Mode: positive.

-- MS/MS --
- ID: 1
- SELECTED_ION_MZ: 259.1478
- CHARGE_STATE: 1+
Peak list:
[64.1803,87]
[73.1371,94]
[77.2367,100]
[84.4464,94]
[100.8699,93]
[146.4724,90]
Likely inorganic or metal-containing ion. A better scan would help confirm this. RT 6.7 min. Energy setting: 57.

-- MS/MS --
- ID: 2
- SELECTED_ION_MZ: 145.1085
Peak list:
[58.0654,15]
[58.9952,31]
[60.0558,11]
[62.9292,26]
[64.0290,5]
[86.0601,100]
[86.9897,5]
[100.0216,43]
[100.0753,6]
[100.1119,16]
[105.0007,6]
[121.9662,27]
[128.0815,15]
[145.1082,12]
Ion formula C5H13N4O+; adduct and structure open. A better scan would help confirm this. RT 6.7 min. Energy setting: 57.

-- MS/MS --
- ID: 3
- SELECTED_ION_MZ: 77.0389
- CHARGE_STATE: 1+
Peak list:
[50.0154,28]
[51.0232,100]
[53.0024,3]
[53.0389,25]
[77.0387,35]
Ion formula C6H5+; adduct and structure open. RT 6.8 min. Energy setting: 57.
Peak assignments: m/z 50.0154 C4H2+•; m/z 51.0232 C4H3+ (C2H2 lost); m/z 77.0387 C6H5+ precursor

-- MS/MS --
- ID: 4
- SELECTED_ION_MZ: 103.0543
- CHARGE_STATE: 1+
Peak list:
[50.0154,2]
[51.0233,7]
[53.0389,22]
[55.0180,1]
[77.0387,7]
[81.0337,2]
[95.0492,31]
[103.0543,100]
Ion formula C8H7+; adduct and structure open. RT 6.8 min. Energy setting: 57.
Peak assignments: m/z 51.0233 C4H3+ (C4H4 lost); m/z 53.0389 C4H5+ (C4H2 lost); m/z 77.0387 C6H5+ (C2H2 lost); m/z 103.0543 C8H7+ precursor

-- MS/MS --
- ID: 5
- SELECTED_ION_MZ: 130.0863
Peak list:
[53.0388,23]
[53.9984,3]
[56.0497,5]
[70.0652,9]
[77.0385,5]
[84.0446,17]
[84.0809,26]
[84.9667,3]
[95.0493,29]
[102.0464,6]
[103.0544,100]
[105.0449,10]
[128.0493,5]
C6H12NO2+; most likely C6H11NO2 as [M+H]+. No structure assigned. The spectrum may be mixed. RT 6.8 min. Energy setting: 57.

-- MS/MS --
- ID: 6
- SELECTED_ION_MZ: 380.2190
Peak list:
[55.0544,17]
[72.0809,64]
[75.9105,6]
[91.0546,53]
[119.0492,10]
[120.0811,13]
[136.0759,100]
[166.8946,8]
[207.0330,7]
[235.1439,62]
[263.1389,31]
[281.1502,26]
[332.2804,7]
Tentatively Tyr-Val-Val, CC(C)C(NC(=O)C(NC(=O)C(N)Cc1ccc(O)cc1)C(C)C)C(=O)O or a related isomer (C19H29N3O5, [M+H]+). RT 6.8 min. Energy setting: 57.
Ranked candidates for C19H29N3O5 [M+H]+: Tyr-Val-Val, CC(C)C(NC(=O)C(NC(=O)C(N)Cc1ccc(O)cc1)C(C)C)C(=O)O, p=43%; none of these, p=57%
Peak assignments: m/z 55.0544 C4H7+; m/z 72.0809 C4H10N+; m/z 91.0546 C7H7+; m/z 119.0492 C8H7O+; m/z 120.0811 C8H10N+; m/z 136.0759 C8H10NO+; m/z 235.1439 C13H19N2O2+; m/z 263.1389 C14H19N2O3+; m/z 281.1502 C14H21N2O4+ (C5H9NO lost)

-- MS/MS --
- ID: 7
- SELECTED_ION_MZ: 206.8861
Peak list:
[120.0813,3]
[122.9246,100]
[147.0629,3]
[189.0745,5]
Likely inorganic or metal-containing ion. RT 6.8 min. Energy setting: 57.

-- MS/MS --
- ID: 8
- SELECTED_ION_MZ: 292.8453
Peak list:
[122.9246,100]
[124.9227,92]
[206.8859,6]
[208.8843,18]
Likely inorganic or metal-containing ion. RT 6.8 min. Energy setting: 57.

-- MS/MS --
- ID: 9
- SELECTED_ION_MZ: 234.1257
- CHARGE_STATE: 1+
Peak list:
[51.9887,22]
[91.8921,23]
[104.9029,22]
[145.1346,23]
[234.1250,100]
Ion formula C12H21KNO+; adduct and structure open. This ion alone may not settle the call. RT 6.9 min. Energy setting: 57.

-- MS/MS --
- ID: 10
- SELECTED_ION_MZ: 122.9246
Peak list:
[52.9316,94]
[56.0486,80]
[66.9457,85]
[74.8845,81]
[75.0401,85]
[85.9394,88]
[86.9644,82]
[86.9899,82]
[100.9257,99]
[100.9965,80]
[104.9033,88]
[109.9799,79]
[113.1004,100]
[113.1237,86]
Likely inorganic or metal-containing ion. RT 6.9 min. Energy setting: 57.

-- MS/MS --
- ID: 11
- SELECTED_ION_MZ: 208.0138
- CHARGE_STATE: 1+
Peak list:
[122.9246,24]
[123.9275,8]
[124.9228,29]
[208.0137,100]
Likely inorganic or metal-containing ion. RT 6.9 min. Energy setting: 57.

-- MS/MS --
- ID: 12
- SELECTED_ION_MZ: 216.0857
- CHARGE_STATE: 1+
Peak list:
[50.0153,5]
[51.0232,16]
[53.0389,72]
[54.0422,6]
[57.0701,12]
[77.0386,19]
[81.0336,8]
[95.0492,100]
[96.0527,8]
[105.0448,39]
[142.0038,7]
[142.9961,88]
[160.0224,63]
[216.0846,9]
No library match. Formula: undetermined. Mass differences fit C4H8 to 160.0224. Small ions: 105.0448 C6H5N2+, 95.0492 C6H7O+, 81.0336 C5H5O+, 77.0386 C6H5+, 57.0701 C4H9+, 53.0389 C4H5+, 51.0232 C4H3+. RT 7.0 min. Energy setting: 57.

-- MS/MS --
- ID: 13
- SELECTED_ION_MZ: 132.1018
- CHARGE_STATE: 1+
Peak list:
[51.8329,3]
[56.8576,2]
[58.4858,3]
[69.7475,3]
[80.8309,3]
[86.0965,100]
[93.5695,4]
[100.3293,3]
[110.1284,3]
C6H14NO2+; most likely C6H13NO2 as [M+H]+. No structure assigned. Class: Carboxylic acids and derivatives. A better scan would help confirm this. RT 7.0 min. Energy setting: 57.
Ranked candidates for C6H13NO2 [M+H]+: Isoleucine, CCC(C)C(N)C(=O)O, p=25%; Leucine, CC(C)CC(N)C(=O)O, p=4%; none of these, p=71%
Peak assignments: m/z 86.0965 C5H12N+ (CH2O2 lost)

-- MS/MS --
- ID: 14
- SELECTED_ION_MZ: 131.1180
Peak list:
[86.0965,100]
C6H15N2O+; most likely C6H14N2O as [M+H]+. No structure assigned. A better scan would help confirm this. The spectrum may be mixed. RT 7.0 min. Energy setting: 57.
Ranked candidates for C6H14N2O [M+H]+: isoleucinamide, CCC(C)C(N)C(N)=O, p=22%; CC(C)CC(N)C(N)=O, p=10%; none of these, p=68%
Peak assignments: m/z 86.0965 C5H12N+ (CH3NO lost)

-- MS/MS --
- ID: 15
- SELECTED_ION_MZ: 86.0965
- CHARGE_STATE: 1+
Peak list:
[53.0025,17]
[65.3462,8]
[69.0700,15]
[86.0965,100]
Ion formula C5H12N+; adduct and structure open. RT 7.0 min. Energy setting: 57.

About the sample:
Study organism: Eggerthella lenta
Mass spectrometer: Thermo Q Exactive HF hybrid Orbitrap
Sample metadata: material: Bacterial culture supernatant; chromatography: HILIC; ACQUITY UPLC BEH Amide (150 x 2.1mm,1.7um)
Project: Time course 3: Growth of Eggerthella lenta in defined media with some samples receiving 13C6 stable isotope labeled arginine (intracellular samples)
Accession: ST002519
